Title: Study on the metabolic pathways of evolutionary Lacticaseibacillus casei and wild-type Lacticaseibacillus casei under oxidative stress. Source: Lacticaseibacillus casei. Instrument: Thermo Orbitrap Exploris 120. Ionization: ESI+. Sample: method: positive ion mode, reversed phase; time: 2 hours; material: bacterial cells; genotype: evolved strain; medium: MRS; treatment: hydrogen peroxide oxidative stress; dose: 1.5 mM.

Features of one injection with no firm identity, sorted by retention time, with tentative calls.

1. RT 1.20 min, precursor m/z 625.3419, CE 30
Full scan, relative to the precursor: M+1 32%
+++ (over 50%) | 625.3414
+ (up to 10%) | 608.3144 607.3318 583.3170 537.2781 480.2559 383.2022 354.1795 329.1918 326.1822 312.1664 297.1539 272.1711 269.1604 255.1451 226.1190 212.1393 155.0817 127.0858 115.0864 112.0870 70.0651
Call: Neutral losses: NH3 to 608.3144, H2O to 607.3318. Low-mass fragments fit 155.0817 C7H11N2O2+, 115.0864 C5H11N2O+, 112.0870 C5H10N3+, 70.0651 C4H8N+. Commonly read as 70.0651 (proline immonium), though other structures fit. No formula scored well. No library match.

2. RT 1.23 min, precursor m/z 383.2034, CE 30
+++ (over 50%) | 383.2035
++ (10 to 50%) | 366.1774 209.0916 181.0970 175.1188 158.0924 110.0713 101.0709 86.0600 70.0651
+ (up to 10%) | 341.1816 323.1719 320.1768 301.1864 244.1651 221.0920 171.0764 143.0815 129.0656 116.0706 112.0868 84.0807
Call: Neutral losses: NH3 to 366.1774. Low-mass fragments fit 171.0764 C7H11N2O3+, 158.0924 C6H12N3O2+, 143.0815 C6H11N2O2+, 129.0656 C5H9N2O2+, 116.0706 C5H10NO2+, 112.0868 C5H10N3+, 110.0713 C5H8N3+, 101.0709 C4H9N2O+, 86.0600 C4H8NO+, 84.0807 C5H10N+, 70.0651 C4H8N+. Commonly read as 110.0713 (histidine immonium), 70.0651 (proline immonium), though other structures fit. No formula scored well. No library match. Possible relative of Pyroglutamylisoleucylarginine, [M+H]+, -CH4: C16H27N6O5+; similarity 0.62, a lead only.

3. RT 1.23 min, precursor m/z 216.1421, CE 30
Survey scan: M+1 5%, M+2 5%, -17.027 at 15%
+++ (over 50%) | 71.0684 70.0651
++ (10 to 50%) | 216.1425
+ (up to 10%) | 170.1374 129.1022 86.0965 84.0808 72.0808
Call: [M+H]+ of C10H18N2O3; probably H-Pro-Val-OH, CC(C)C(NC(=O)C1CCCN1)C(=O)O or a near isomer. Likely class: Carboxylic acids and derivatives. The selected precursor is its M+1 isotope peak. Confidence 0.73.

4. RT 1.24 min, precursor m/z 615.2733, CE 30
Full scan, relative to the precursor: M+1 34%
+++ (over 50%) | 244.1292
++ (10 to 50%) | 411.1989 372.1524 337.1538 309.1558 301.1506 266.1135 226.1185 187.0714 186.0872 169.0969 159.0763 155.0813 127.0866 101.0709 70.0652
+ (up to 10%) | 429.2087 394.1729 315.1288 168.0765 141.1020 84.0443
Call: Low-mass fragments fit 169.0969 C8H13N2O2+, 168.0765 C7H10N3O2+, 159.0763 C6H11N2O3+, 155.0813 C7H11N2O2+, 141.1020 C7H13N2O+, 127.0866 C6H11N2O+, 101.0709 C4H9N2O+, 84.0443 C4H6NO+, 70.0652 C4H8N+. Commonly read as 70.0652 (proline immonium), though other structures fit. No formula scored well. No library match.

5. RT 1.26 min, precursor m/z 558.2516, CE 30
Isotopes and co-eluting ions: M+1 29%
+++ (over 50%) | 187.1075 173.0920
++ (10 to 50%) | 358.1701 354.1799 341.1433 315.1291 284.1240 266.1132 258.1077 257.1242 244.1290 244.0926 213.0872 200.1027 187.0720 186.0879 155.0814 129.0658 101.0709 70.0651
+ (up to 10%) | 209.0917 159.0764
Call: C22H36N7O10+; most likely C22H35N7O10 as [M+H]+. No structure assigned. Likely class: Polypeptides. Confidence 0.84.
Peaks: 70.0651: C4H8N+; 101.0709: C4H9N2O+; 129.0658: C5H9N2O2+; 155.0814: C7H11N2O2+; 159.0764: C6H11N2O3+; 173.0920: C7H13N2O3+; 186.0879: C7H12N3O3+; 187.1075: C8H15N2O3+; 200.1027: C8H14N3O3+; 209.0917: C10H13N2O3+; 213.0872: C9H13N2O4+; 244.0926: C9H14N3O5+; 244.1290: C10H18N3O4+; 257.1242: C10H17N4O4+; 258.1077: C10H16N3O5+; 266.1132: C12H16N3O4+; 284.1240: C12H18N3O5+; 341.1433: C13H25O10+; 358.1701: C13H28NO10+

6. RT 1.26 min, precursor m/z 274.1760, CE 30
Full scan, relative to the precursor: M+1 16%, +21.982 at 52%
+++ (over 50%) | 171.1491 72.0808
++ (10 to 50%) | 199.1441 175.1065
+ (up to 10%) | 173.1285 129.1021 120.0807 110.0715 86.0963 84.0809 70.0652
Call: Tentatively Val-Val-Gly, CC(C)C(N)C(=O)NC(C(=O)NCC(=O)O)C(C)C or a related isomer (C12H23N3O4, [M+H]+). Confidence 0.59.
Peaks: 70.0652: C4H8N+; 72.0808: C4H10N+; 86.0963: C5H12N+; 120.0807: C8H10N+; 171.1491: C9H19N2O+; 199.1441: C10H19N2O2+ (loss of C2H5NO2)
Ranked candidates for C12H23N3O4 [M+H]+: Val-Val-Gly, CC(C)C(N)C(=O)NC(C(=O)NCC(=O)O)C(C)C (0.59); not listed (0.41)

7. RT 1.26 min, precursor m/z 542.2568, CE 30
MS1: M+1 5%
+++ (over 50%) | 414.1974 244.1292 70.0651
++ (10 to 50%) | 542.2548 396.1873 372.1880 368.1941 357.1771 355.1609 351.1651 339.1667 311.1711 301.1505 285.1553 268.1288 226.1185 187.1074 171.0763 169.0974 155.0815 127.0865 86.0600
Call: Ion formula probably C22H36N7O9+. This spectrum alone may not be enough to confirm it. Confidence 0.83.
Peaks: 70.0651: C4H8N+; 86.0600: C4H8NO+; 127.0865: C6H11N2O+; 155.0815: C7H11N2O2+; 169.0974: C8H13N2O2+; 171.0763: C7H11N2O3+; 187.1074: C8H15N2O3+; 226.1185: C10H16N3O3+; 244.1292: C10H18N3O4+; 268.1288: C12H18N3O4+; 301.1505: C12H21N4O5+; 311.1711: C14H23N4O4+; 339.1667: C15H23N4O5+; 351.1651: C15H27O9+; 355.1609: C15H23N4O6+; 357.1771: C15H25N4O6+; 368.1941: C18H28N2O6+•; 372.1880: C15H26N5O6+; 396.1873: C17H26N5O6+; 414.1974: C17H28N5O7+; 542.2548: C22H36N7O9+ precursor

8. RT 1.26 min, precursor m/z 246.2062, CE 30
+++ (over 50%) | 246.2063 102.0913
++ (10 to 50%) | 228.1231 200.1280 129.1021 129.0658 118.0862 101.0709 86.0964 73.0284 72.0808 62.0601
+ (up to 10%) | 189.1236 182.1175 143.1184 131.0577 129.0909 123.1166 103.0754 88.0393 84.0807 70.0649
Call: Ion formula probably C13H28NO3+. Confidence 0.54. The spectrum may be mixed.
Peaks: 62.0601: C2H8NO+; 70.0649: C4H8N+; 72.0808: C4H10N+; 73.0284: C3H5O2+; 84.0807: C5H10N+; 86.0964: C5H12N+; 88.0393: C3H6NO2+; 102.0913: C5H12NO+; 118.0862: C5H12NO2+; 123.1166: C9H15+; 129.0909: C7H13O2+; 246.2063: C13H28NO3+ precursor

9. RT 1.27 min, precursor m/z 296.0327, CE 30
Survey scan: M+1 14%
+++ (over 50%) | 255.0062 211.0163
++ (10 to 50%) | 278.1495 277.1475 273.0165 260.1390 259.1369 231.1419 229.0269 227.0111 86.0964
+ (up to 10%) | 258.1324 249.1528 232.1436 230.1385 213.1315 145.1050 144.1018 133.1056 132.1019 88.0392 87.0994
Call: Low-mass fragments fit 88.0392 C3H6NO2+, 86.0964 C5H12N+. No formula scored well. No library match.

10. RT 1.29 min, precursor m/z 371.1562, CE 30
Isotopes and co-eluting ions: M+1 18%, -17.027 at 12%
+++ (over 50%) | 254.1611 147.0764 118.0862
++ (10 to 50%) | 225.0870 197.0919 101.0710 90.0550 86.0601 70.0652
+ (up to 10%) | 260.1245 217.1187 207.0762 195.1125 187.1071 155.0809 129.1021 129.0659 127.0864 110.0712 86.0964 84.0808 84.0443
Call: C15H23N4O7+; most likely C15H22N4O7 as [M+H]+. No structure assigned. Confidence 0.72.
Peaks: 70.0652: C4H8N+; 84.0808: C5H10N+; 86.0601: C4H8NO+; 90.0550: C3H8NO2+; 101.0710: C4H9N2O+; 118.0862: C5H12NO2+; 127.0864: C6H11N2O+; 129.0659: C5H9N2O2+; 129.1021: C6H13N2O+; 147.0764: C5H11N2O3+; 155.0809: C7H11N2O2+; 187.1071: C8H15N2O3+; 195.1125: C10H15N2O2+; 197.0919: C9H13N2O3+; 207.0762: C10H11N2O3+; 225.0870: C10H13N2O4+

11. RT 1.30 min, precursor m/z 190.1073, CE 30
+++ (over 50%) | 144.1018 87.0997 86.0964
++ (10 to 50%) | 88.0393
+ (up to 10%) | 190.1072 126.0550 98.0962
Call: Ion formula probably C8H16NO4+. This spectrum alone may not be enough to confirm it. Confidence 0.72. The spectrum may be mixed.
Peaks: 86.0964: C5H12N+; 88.0393: C3H6NO2+; 98.0962: C6H12N+ (loss of C2H4O4); 144.1018: C7H14NO2+ (loss of CH2O2); 190.1072: C8H16NO4+ precursor

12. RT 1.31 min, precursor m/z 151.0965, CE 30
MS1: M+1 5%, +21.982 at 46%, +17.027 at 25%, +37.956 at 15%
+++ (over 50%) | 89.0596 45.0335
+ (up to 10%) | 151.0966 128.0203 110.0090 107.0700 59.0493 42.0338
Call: [M+H]+ of C6H14O4, probably Triethylene glycol, OCCOCCOCCO. Confidence 0.75.
Peaks: 45.0335: C2H5O+; 89.0596: C4H9O2+ (*CCOCCO); 151.0966: C6H15O4+ precursor
Ranked candidates for C6H14O4 [M+H]+: Triethylene glycol, OCCOCCOCCO (0.75); not listed (0.25)

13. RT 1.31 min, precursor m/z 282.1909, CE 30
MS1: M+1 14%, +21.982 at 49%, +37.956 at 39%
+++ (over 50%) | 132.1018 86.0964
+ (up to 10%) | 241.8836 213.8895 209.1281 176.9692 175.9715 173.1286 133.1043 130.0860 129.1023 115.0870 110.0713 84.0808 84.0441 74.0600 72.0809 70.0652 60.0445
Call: Low-mass fragments fit 132.1018 C6H14NO2+, 86.0964 C5H12N+, 70.0652 C4H8N+. Commonly read as 86.0964 (leucine or isoleucine immonium), though other structures fit. Ranked ion formulas (unconfirmed): C12H28NO6+ (66% of fragment height). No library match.

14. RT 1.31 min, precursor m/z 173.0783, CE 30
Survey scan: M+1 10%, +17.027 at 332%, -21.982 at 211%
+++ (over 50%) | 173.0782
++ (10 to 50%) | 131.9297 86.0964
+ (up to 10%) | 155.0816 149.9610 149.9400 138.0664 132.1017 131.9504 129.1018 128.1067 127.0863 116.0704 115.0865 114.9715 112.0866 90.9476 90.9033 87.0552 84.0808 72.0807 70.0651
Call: Low-mass fragments fit 127.0863 C6H11N2O+, 116.0704 C5H10NO2+, 115.0865 C5H11N2O+, 112.0866 C5H10N3+, 70.0651 C4H8N+. Commonly read as 70.0651 (proline immonium), though other structures fit. No formula scored well. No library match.

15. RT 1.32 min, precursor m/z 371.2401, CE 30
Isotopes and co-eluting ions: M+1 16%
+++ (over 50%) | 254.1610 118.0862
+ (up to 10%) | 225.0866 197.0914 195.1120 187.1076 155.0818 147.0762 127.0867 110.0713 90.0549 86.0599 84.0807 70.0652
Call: Ranked ion formulas (unconfirmed): C16H31N6O4+ (98% of fragment height). The first would be C16H30N6O4 as [M+H]+. If C16H31N6O4+: peaks explained: 254.1610 C11H20N5O2+, 225.0866 C10H13N2O4+, 195.1120 C10H15N2O2+, 147.0762 C5H11N2O3+, 118.0862 C5H12NO2+, 90.0549 C3H8NO2+, 70.0652 C4H8N+. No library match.

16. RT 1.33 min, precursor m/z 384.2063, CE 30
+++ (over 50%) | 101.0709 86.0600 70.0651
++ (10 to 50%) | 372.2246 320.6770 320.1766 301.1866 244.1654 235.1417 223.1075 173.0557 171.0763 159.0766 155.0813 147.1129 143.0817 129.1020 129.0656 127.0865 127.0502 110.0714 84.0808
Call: Likely multiply charged ion. Another ion of the same compound would help confirm this. Confidence 0.90.

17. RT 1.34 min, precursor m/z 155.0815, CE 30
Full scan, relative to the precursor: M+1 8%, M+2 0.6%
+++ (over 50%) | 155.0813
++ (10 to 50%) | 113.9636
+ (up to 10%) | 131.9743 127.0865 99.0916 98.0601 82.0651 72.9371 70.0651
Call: Composition C7H11N2O2+; not identified further. Likely class: Carboxylic acids and derivatives. Confidence 0.99.
Peaks: 70.0651: C4H8N+ (loss of C3H3NO2); 82.0651: C5H8N+ (loss of C2H3NO2); 98.0601: C5H8NO+ (loss of C2H3NO); 99.0916: C5H11N2+ (loss of C2O2); 127.0865: C6H11N2O+ (loss of CO); 155.0813: C7H11N2O2+ precursor

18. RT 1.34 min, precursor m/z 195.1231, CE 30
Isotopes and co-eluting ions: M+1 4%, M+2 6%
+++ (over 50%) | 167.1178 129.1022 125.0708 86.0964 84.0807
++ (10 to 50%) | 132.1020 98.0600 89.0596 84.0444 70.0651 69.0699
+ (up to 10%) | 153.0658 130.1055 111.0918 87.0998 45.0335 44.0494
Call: Low-mass fragments fit 167.1178 C9H15N2O+, 132.1020 C6H14NO2+, 129.1022 C6H13N2O+, 125.0708 C6H9N2O+, 111.0918 C6H11N2+, 98.0600 C5H8NO+, 89.0596 C4H9O2+, 86.0964 C5H12N+, 84.0807 C5H10N+, 84.0444 C4H6NO+, 70.0651 C4H8N+, 45.0335 C2H5O+, 44.0494 C2H6N+. Commonly read as 89.0596 (polyethylene glycol unit), 86.0964 (leucine or isoleucine immonium), 84.0807 (lysine or pipecolate immonium), though other structures fit. No formula scored well. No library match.

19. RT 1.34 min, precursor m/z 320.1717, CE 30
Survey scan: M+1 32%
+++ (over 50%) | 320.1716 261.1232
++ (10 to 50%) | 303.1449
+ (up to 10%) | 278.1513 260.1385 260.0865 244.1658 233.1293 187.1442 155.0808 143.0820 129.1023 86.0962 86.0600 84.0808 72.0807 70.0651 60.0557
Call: [M+H]+ of C15H21N5O3; probably N=C(N)NCCCC1NC(=O)C(Cc2ccc(O)cc2)NC1=O or a near isomer. Confidence 0.73.
Peaks: 70.0651: C4H8N+; 86.0600: C4H8NO+; 233.1293: C13H17N2O2+ (loss of C2H5N3O); 260.1385: C14H18N3O2+ (loss of CH4N2O); 261.1232: C14H17N2O3+ (loss of CH5N3); 303.1449: C15H19N4O3+ (loss of NH3); 320.1716: C15H22N5O3+ precursor
Ranked candidates for C15H21N5O3 [M+H]+: N=C(N)NCCCC1NC(=O)C(Cc2ccc(O)cc2)NC1=O (0.73); not listed (0.27)

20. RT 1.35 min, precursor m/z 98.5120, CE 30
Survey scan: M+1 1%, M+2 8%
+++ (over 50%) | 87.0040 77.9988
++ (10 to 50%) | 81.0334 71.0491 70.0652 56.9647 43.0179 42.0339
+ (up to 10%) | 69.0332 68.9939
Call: No formula scored well. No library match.

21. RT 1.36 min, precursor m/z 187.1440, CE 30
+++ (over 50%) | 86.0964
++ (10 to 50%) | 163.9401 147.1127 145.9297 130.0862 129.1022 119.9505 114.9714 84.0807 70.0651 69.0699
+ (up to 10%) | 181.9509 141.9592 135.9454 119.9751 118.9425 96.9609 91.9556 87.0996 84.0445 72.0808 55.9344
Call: Ion formula probably C9H19N2O2+. Possibly formed in the source. Confidence 0.82. The spectrum may be mixed.
Peaks: 69.0699: C5H9+; 70.0651: C4H8N+; 72.0808: C4H10N+; 84.0445: C4H6NO+; 84.0807: C5H10N+; 86.0964: C5H12N+; 129.1022: C6H13N2O+ (loss of C3H6O); 130.0862: C6H12NO2+ (loss of C3H7N); 147.1127: C6H15N2O2+ (loss of C3H4)

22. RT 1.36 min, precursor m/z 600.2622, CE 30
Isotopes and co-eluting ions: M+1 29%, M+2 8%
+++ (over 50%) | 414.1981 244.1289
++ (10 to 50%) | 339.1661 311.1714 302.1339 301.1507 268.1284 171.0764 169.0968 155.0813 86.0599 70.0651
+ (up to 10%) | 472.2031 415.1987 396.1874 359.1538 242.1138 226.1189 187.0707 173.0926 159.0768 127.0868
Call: C24H38N7O11+; most likely C24H37N7O11 as [M+H]+. No structure assigned. Confidence 0.89.
Peaks: 70.0651: C4H8N+; 86.0599: C4H8NO+; 127.0868: C6H11N2O+; 155.0813: C7H11N2O2+; 159.0768: C6H11N2O3+; 169.0968: C8H13N2O2+; 171.0764: C7H11N2O3+; 173.0926: C7H13N2O3+; 187.0707: C7H11N2O4+; 226.1189: C10H16N3O3+; 244.1289: C10H18N3O4+; 268.1284: C12H18N3O4+; 301.1507: C12H21N4O5+; 302.1339: C12H20N3O6+; 311.1714: C14H23N4O4+; 339.1661: C15H23N4O5+; 414.1981: C17H28N5O7+; 472.2031: C19H30N5O9+
